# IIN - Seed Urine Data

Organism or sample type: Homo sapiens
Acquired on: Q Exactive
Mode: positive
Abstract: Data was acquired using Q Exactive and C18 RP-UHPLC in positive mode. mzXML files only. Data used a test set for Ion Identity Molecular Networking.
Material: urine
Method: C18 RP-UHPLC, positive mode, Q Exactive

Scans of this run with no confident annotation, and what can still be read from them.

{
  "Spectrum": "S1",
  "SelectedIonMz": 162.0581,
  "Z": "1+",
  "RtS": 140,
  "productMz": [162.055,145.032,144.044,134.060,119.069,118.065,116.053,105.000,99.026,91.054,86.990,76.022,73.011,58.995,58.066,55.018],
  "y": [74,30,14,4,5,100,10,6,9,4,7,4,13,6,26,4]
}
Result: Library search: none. No formula scored well. Mass differences fit NH3 to 145.032. Low-mass fragments fit 58.066 C3H8N+.

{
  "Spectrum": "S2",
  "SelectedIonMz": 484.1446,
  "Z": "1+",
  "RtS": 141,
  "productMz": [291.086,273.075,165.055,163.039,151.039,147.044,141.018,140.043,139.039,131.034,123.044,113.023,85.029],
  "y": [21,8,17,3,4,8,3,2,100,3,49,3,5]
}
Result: Tentatively Epicatechin 3-glucuronide, O=C(O)C1OC(OC2Cc3c(O)cc(O)cc3OC2c2ccc(O)c(O)c2)C(O)C(O)C1O or a related isomer (C21H22O12, [M+NH4]+). Confidence 0.52.
Ranked candidates for C21H22O12 [M+NH4]+: Epicatechin-3'-glucuronide, O=C(O)C1OC(Oc2cc(C3Oc4cc(O)cc(O)c4CC3O)ccc2O)C(O)C(O)C1O: 5% | Epicatechin 3-glucuronide, O=C(O)C1OC(OC2Cc3c(O)cc(O)cc3OC2c2ccc(O)c(O)c2)C(O)C(O)C1O: 4% | Epicatechin-7-glucuronide, O=C(O)C1OC(Oc2cc(O)c3c(c2)OC(c2ccc(O)c(O)c2)C(O)C3)C(O)C(O)C1O: 4% | Catechin 5-glucuronide, O=C(O)C1OC(Oc2cc(O)cc3c2CC(O)C(c2ccc(O)c(O)c2)O3)C(O)C(O)C1O: 4% | Epicatechin-4'-glucuronide, O=C(O)C1OC(Oc2ccc(C3Oc4cc(O)cc(O)c4CC3O)cc2O)C(O)C(O)C1O: 3% | other: 80%
Peaks: 85.029 C4H5O2+ | 123.044 C7H7O2+ | 139.039 C7H7O3+ | 147.044 C9H7O2+ | 151.039 C8H7O3+ | 165.055 C9H9O3+ | 273.075 C15H13O5+ | 291.086 C15H15O6+ loss of C6H11NO6

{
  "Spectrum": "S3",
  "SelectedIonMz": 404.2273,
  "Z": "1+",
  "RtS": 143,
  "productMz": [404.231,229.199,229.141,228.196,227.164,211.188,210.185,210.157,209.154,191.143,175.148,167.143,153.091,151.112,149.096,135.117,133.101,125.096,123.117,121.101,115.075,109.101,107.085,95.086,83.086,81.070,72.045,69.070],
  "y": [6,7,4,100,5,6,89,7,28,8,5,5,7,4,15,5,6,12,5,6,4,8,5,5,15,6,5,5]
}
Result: Best ion formula, uncertain: C19H34NO8+. This scan alone may not settle the call. Confidence 0.56.
Peaks: 69.070 C5H9+ | 72.045 C3H6NO+ | 81.070 C6H9+ | 83.086 C6H11+ | 95.086 C7H11+ | 107.085 C8H11+ | 109.101 C8H13+ | 115.075 C6H11O2+ | 121.101 C9H13+ | 123.117 C9H15+ | 125.096 C8H13O+ | 133.101 C10H13+ | 135.117 C10H15+ | 149.096 C10H13O+ | 151.112 C10H15O+ | 153.091 C9H13O2+ | 167.143 C11H19O+ | 175.148 C13H19+ | 191.143 C13H19O+ | 209.154 C13H21O2+ loss of C6H13NO6 | 210.185 C13H24NO+ loss of C6H10O7 | 227.164 C13H23O3+ loss of C6H11NO5 | 228.196 C13H26NO2+ loss of C6H8O6 | 404.231 C19H34NO8+ (precursor)

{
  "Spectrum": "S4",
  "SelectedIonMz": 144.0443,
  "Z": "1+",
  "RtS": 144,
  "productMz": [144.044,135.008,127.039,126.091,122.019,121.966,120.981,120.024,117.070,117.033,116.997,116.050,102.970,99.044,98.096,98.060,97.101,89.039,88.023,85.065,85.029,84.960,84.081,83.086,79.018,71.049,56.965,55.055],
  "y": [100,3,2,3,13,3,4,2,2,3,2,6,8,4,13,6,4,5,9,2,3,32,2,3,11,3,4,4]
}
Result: Best ion formula, uncertain: C9H6NO+. This scan alone may not settle the call.

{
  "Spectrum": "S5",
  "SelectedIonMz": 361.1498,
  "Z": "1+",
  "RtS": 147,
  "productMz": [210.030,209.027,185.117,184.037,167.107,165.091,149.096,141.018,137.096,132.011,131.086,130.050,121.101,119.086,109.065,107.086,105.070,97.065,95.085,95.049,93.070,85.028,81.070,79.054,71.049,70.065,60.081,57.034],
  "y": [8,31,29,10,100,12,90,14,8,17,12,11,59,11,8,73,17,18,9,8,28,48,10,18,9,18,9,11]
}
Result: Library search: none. No formula scored well. Mass differences fit C6H8O6 to 185.117. Low-mass fragments fit 149.096 C10H13O+, 141.018 C6H5O4+, 137.096 C9H13O+, 131.086 C10H11+, 130.050 C5H8NO3+, 121.101 C9H13+, 119.086 C9H11+, 109.065 C7H9O+, 107.086 C8H11+, 105.070 C8H9+, 97.065 C6H9O+, 95.085 C7H11+, 95.049 C6H7O+, 93.070 C7H9+, 85.028 C4H5O2+, 81.070 C6H9+, 79.054 C6H7+, 71.049 C4H7O+, 70.065 C4H8N+, 60.081 C3H10N+, 57.034 C3H5O+. Commonly read as 85.028 (the acylcarnitine marker), 70.065 (proline immonium), though other structures fit.

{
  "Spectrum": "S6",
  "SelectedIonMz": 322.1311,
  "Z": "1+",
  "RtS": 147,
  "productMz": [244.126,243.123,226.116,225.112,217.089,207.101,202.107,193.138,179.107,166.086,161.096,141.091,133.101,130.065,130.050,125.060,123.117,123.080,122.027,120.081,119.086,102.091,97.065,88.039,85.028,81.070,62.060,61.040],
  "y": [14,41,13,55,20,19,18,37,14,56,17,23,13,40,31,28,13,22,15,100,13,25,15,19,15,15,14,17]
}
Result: Ion C13H24NO6S+, likely [M+H]+ of C13H23NO6S; structure open. Class: Carboxylic acids and derivatives. This scan alone may not settle the call. Confidence 0.86.
Peaks: 62.060 C2H8NO+ | 81.070 C6H9+ | 85.028 C4H5O2+ | 88.039 C3H6NO2+ | 97.065 C6H9O+ | 102.091 C5H12NO+ | 119.086 C9H11+ | 120.081 C8H10N+ | 122.027 C3H8NO2S+ | 123.080 C8H11O+ loss of C5H13NO5S | 123.117 C9H15+ loss of C4H9NO6S | 125.060 C7H9O2+ loss of C6H15NO4S | 130.050 C5H8NO3+ loss of C8H16O3S | 130.065 C9H8N+ loss of C4H16O6S | 133.101 C10H13+ loss of C3H11NO6S | 141.091 C8H13O2+ loss of C5H11NO4S | 161.096 C11H13O+ loss of C2H11NO5S | 166.086 C9H12NO2+ loss of C4H12O4S | 179.107 C11H15O2+ loss of C2H9NO4S | 202.107 C9H16NO4+ loss of C4H8O2S | 207.101 C12H15O3+ loss of CH9NO3S | 217.089 C10H17O3S+ loss of C3H7NO3 | 225.112 C12H17O4+ loss of CH7NO2S | 243.123 C12H19O5+ loss of CH5NOS

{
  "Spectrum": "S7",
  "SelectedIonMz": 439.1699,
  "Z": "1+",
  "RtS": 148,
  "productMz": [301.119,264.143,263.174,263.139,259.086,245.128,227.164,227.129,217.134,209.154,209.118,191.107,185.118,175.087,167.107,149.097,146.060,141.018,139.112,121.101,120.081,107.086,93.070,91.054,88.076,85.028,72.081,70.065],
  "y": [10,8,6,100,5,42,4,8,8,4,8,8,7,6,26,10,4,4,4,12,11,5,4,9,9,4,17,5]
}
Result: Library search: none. Ranked ion formulas (unconfirmed): C20H27N2O9+, score 0.14. Mass differences fit C6H8O6 to 263.139. Low-mass fragments fit 149.097 C10H13O+, 121.101 C9H13+, 120.081 C8H10N+, 107.086 C8H11+, 91.054 C7H7+, 88.076 C4H10NO+, 72.081 C4H10N+.

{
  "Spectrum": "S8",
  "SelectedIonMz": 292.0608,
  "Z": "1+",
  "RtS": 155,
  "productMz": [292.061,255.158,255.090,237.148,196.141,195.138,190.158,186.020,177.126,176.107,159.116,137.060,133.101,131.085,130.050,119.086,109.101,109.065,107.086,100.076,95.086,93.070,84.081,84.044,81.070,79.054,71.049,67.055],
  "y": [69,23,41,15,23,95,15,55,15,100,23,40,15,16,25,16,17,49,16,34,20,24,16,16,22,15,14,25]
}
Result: Ion C12H15NNaO4S+, likely [M+Na]+ of C12H15NO4S; structure open. Another ion of the same compound would help confirm this. Confidence 0.89.
Peaks: 67.055 C5H7+ | 71.049 C4H7O+ | 79.054 C6H7+ | 81.070 C6H9+ | 84.044 C4H6NO+ | 84.081 C5H10N+ | 93.070 C7H9+ loss of C5H6NNaO4S | 95.086 C7H11+ loss of C5H4NNaO4S | 100.076 C5H10NO+ loss of C7H5NaO3S | 107.086 C8H11+ loss of C4H4NNaO4S | 109.065 C7H9O+ loss of C5H6NNaO3S | 109.101 C8H13+ loss of C4H2NNaO4S | 119.086 C9H11+ loss of C3H4NNaO4S | 130.050 C5H8NO3+ loss of C7H7NaOS | 131.085 C10H11+ loss of C2H4NNaO4S | 133.101 C10H13+ loss of C2H2NNaO4S | 137.060 C8H9O2+ loss of C4H6NNaO2S | 159.116 C12H15+ loss of NNaO4S | 176.107 C11H14NO+ loss of CHNaO3S | 186.020 C5H9NNaO3S+ loss of C7H6O | 292.061 C12H15NNaO4S+ (precursor)

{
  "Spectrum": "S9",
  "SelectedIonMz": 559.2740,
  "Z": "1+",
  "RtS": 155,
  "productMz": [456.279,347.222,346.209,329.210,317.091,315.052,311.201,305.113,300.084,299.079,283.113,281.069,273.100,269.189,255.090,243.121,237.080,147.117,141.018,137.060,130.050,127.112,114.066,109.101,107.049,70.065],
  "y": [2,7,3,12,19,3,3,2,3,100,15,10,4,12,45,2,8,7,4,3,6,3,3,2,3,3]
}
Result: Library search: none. No formula scored well. Low-mass fragments fit 147.117 C11H15+, 130.050 C5H8NO3+.

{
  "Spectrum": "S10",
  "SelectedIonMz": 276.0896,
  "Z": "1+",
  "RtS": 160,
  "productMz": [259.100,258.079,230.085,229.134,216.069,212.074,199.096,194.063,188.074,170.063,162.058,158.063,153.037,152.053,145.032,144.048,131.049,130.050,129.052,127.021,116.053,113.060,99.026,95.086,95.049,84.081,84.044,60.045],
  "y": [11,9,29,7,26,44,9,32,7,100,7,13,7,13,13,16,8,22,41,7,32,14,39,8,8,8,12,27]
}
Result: Ion C11H18NO5S+, likely [M+H]+ of C11H17NO5S; structure open. Confidence 0.85.
Peaks: 60.045 C2H6NO+ | 84.044 C4H6NO+ loss of C7H12O4S | 84.081 C5H10N+ loss of C6H8O5S | 95.049 C6H7O+ loss of C5H11NO4S | 95.086 C7H11+ loss of C4H7NO5S | 99.026 C5H7S+ loss of C6H11NO5 | 113.060 C6H9O2+ loss of C5H9NO3S | 116.053 C5H10NS+ loss of C6H8O5 | 127.021 C6H7OS+ loss of C5H11NO4 | 130.050 C5H8NO3+ loss of C6H10O2S | 131.049 C9H7O+ loss of C2H11NO4S | 144.048 C6H10NOS+ loss of C5H8O4 | 145.032 C6H9O2S+ loss of C5H9NO3 | 152.053 C8H10NS+ loss of C3H8O5 | 153.037 C8H9OS+ loss of C3H9NO4 | 158.063 C7H12NOS+ loss of C4H6O4 | 162.058 C6H12NO2S+ loss of C5H6O3 | 170.063 C8H12NOS+ loss of C3H6O4 | 188.074 C8H14NO2S+ loss of C3H4O3 | 194.063 C10H12NOS+ loss of CH6O4 | 199.096 C10H15O4+ loss of CH3NOS | 212.074 C10H14NO2S+ loss of CH2O2 + H2O | 216.069 C9H14NO3S+ loss of C2H4O2 | 230.085 C10H16NO3S+ loss of CH2O2 | 258.079 C11H16NO4S+ loss of H2O

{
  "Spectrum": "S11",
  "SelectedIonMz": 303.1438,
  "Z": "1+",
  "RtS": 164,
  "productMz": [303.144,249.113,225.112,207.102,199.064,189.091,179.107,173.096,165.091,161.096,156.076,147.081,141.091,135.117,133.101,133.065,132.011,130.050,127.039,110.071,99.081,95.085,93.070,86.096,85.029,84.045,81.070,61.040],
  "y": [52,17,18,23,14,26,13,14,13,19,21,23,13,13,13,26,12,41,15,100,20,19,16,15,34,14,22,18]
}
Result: Best ion formula, uncertain: C15H19N4O3+. This scan alone may not settle the call. Confidence 0.72.
Ranked candidates for C15H18N4O3 [M+H]+: Histidinyl-Phenylalanine, NC(Cc1cnc[nH]1)C(=O)NC(Cc1ccccc1)C(=O)O: 12% | Phe-his, NC(Cc1ccccc1)C(=O)NC(Cc1cnc[nH]1)C(=O)O: 3% | other: 85%
Peaks: 81.070 C6H9+ | 84.045 C4H6NO+ | 85.029 C4H5O2+ | 86.096 C5H12N+ | 93.070 C7H9+ | 95.085 C7H11+ | 99.081 C6H11O+ | 110.071 C5H8N3+ loss of C10H11NO3 | 127.039 C6H7O3+ loss of C9H12N4 | 130.050 C5H8NO3+ loss of C10H11N3 | 133.065 C9H9O+ loss of C6H10N4O2 | 133.101 C10H13+ loss of C5H6N4O3 | 135.117 C10H15+ loss of C5H4N4O3 | 141.091 C8H13O2+ loss of C7H6N4O | 147.081 C10H11O+ loss of C5H8N4O2 | 156.076 C6H10N3O2+ loss of C9H9NO | 161.096 C11H13O+ loss of C4H6N4O2 | 165.091 C10H13O2+ loss of C5H6N4O | 173.096 C12H13O+ loss of C3H6N4O2 | 179.107 C11H15O2+ loss of C4H4N4O | 189.091 C12H13O2+ loss of C3H6N4O | 199.064 C12H9NO2+• | 207.102 C12H15O3+ loss of C3H4N4 | 225.112 C10H15N3O3+• | 249.113 C15H13N4+ loss of 3 H2O | 303.144 C15H19N4O3+ (precursor)

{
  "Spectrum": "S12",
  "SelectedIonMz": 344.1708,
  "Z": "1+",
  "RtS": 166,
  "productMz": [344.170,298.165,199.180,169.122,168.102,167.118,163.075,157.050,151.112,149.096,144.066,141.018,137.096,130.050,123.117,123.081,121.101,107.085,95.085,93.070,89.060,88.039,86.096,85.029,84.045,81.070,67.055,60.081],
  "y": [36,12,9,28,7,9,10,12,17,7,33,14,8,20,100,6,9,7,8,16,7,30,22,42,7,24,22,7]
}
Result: Best ion formula, uncertain: C16H26NO7+. Confidence 0.82.
Peaks: 60.081 C3H10N+ | 67.055 C5H7+ | 81.070 C6H9+ | 84.045 C4H6NO+ | 85.029 C4H5O2+ | 86.096 C5H12N+ | 88.039 C3H6NO2+ | 89.060 C4H9O2+ | 93.070 C7H9+ | 95.085 C7H11+ | 107.085 C8H11+ | 121.101 C9H13+ | 123.081 C8H11O+ | 123.117 C9H15+ | 130.050 C5H8NO3+ | 137.096 C9H13O+ | 141.018 C6H5O4+ | 144.066 C6H10NO3+ | 149.096 C10H13O+ loss of C6H13NO6 | 151.112 C10H15O+ loss of C6H11NO6 | 157.050 C7H9O4+ loss of C9H17NO3 | 163.075 C10H11O2+ loss of C6H15NO5 | 168.102 C9H14NO2+ loss of C7H12O5 | 169.122 C10H17O2+ loss of C6H9NO5 | 298.165 C15H24NO5+ loss of CH2O2 | 344.170 C16H26NO7+ (precursor)

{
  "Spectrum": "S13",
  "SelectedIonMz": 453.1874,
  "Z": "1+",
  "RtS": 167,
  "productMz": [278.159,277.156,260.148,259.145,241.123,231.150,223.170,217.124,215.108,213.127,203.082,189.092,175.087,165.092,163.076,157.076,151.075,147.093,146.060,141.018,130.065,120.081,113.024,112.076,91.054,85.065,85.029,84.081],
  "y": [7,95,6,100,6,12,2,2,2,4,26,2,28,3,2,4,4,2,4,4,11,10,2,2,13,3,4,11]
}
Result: Best ion formula, uncertain: C21H29N2O9+. Confidence 0.54.
Peaks: 84.081 C5H10N+ | 85.029 C4H5O2+ | 91.054 C7H7+ | 120.081 C8H10N+ | 130.065 C9H8N+ | 141.018 C6H5O4+ | 146.060 C9H8NO+ | 157.076 C10H9N2+ | 175.087 C10H11N2O+ | 203.082 C11H11N2O2+ | 213.127 C15H17O+ | 241.123 C16H17O2+ | 259.145 C15H19N2O2+ loss of C6H10O7 | 277.156 C15H21N2O3+ loss of C6H8O6

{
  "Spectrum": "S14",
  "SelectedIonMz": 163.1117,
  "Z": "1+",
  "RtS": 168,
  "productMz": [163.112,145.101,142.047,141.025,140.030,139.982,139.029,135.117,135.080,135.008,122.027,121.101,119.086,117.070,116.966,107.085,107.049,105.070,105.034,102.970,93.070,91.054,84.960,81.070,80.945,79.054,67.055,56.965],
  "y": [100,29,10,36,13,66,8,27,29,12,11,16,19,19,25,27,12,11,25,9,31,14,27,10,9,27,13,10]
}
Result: Ion formula C11H15O+; adduct and structure open. Confidence 1.00.
Peaks: 67.055 C5H7+ loss of C6H8O | 79.054 C6H7+ loss of C5H8O | 81.070 C6H9+ loss of C5H6O | 91.054 C7H7+ loss of C4H8O | 93.070 C7H9+ loss of C4H6O | 105.034 C7H5O+ loss of C4H10 | 105.070 C8H9+ loss of C3H6O | 107.049 C7H7O+ loss of C4H8 | 107.085 C8H11+ loss of C3H4O | 117.070 C9H9+ loss of C2H6O | 119.086 C9H11+ loss of C2H4O | 121.101 C9H13+ loss of C2H2O | 135.080 C9H11O+ loss of C2H4 | 135.117 C10H15+ loss of CO | 145.101 C11H13+ loss of H2O | 163.112 C11H15O+ (precursor)

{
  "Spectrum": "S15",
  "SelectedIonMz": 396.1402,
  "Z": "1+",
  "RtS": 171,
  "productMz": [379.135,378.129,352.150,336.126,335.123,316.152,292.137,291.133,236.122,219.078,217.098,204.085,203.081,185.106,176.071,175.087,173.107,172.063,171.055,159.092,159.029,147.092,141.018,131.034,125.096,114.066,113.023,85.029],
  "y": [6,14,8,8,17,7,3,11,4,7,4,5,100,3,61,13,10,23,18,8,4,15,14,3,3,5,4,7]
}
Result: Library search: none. Ranked ion formulas (unconfirmed): C17H22N3O8+, score 0.84; C18H23FN3O4S+, score 0.16. Top candidate: [M+H]+ of C17H21N3O8. Assuming C17H22N3O8+: assigned ions: 378.129 C17H20N3O7+, 352.150 C16H22N3O6+, 335.123 C16H19N2O6+, 291.133 C15H19N2O4+, 217.098 C12H13N2O2+, 203.081 C11H11N2O2+, 176.071 C10H10NO2+, 175.087 C10H11N2O+, 173.107 C11H13N2+, 171.055 C10H7N2O+, 159.092 C10H11N2+, 159.029 C6H7O5+, 147.092 C9H11N2+, 141.018 C6H5O4+, 114.066 C4H8N3O+, 85.029 C4H5O2+. Mass differences fit H2O to 378.129.

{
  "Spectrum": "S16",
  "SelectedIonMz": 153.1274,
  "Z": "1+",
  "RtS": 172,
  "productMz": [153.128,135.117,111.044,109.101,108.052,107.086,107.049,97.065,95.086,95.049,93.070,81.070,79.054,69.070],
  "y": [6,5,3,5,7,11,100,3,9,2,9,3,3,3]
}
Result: Ion C10H17O+, likely [M+H]+ of C10H16O; structure open. Much of the strong signal is not assigned to this ion.

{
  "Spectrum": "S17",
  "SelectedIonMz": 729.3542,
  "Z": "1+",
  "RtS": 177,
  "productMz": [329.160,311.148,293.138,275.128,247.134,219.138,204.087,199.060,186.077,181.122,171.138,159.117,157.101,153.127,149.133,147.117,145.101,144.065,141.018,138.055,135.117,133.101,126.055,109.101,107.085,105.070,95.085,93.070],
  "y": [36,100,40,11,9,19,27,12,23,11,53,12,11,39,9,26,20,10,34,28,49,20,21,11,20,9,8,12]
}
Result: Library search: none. No formula scored well. Low-mass fragments fit 171.138 C10H19O2+, 159.117 C12H15+, 157.101 C12H13+, 153.127 C10H17O+, 149.133 C11H17+, 147.117 C11H15+, 145.101 C11H13+, 144.065 C6H10NO3+, 138.055 C7H8NO2+, 135.117 C10H15+, 133.101 C10H13+, 126.055 C6H8NO2+, 109.101 C8H13+, 107.085 C8H11+, 105.070 C8H9+, 95.085 C7H11+, 93.070 C7H9+.

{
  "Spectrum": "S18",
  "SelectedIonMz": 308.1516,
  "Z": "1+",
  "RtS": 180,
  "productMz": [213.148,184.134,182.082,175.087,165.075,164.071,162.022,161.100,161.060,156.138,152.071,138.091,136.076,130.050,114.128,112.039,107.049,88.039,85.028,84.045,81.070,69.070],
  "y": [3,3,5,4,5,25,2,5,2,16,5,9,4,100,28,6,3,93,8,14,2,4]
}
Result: Ion C16H22NO5+, likely [M+H]+ of C16H21NO5; structure open. Confidence 0.72.
Peaks: 69.070 C5H9+ | 84.045 C4H6NO+ | 85.028 C4H5O2+ | 88.039 C3H6NO2+ | 112.039 C5H6NO2+ loss of C11H16O3 | 114.128 C7H16N+ loss of C9H6O5 | 130.050 C5H8NO3+ loss of C11H14O2 | 138.091 C8H12NO+ loss of C8H10O4 | 152.071 C8H10NO2+ loss of C8H12O3 | 156.138 C9H18NO+ loss of C7H4O4 | 164.071 C9H10NO2+ loss of C7H12O3 | 182.082 C9H12NO3+ loss of C7H10O2

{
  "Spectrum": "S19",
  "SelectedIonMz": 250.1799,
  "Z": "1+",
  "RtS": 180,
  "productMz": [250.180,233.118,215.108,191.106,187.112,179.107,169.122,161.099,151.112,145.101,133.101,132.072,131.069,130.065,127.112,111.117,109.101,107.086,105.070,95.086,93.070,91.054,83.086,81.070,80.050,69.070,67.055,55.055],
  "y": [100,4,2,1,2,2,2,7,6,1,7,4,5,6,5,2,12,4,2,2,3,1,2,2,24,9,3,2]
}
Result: Ion C15H24NO2+, likely [M]+ of C15H24NO2; structure open. Confidence 0.78.
Ranked candidates for C15H24NO2 [M]+: 10-pyridin-1-ium-1-yldecanoic acid, O=C(O)CCCCCCCCC[n+]1ccccc1: 49% | other: 51%
Peaks: 55.055 C4H7+ loss of C11H17NO2 | 67.055 C5H7+ loss of C10H17NO2 | 69.070 C5H9+ loss of C10H15NO2 | 80.050 C5H6N+ loss of C10H18O2 | 81.070 C6H9+ loss of C9H15NO2 | 83.086 C6H11+ loss of C9H13NO2 | 91.054 C7H7+ loss of C8H17NO2 | 93.070 C7H9+ loss of C8H15NO2 | 95.086 C7H11+ loss of C8H13NO2 | 105.070 C8H9+ loss of C7H15NO2 | 107.086 C8H11+ loss of C7H13NO2 | 109.101 C8H13+ loss of C7H11NO2 | 111.117 C8H15+ loss of C7H9NO2 | 127.112 C8H15O+ loss of C7H9NO | 130.065 C9H8N+ loss of C6H16O2 | 133.101 C10H13+ loss of C5H11NO2 | 145.101 C11H13+ loss of C4H11NO2 | 151.112 C10H15O+ loss of C5H9NO | 169.122 C10H17O2+ loss of C5H7N | 179.107 C11H15O2+ loss of C4H9N | 187.112 C13H15O+ loss of C2H9NO | 191.106 C12H15O2+ loss of C3H9N | 250.180 C15H24NO2+ (precursor)
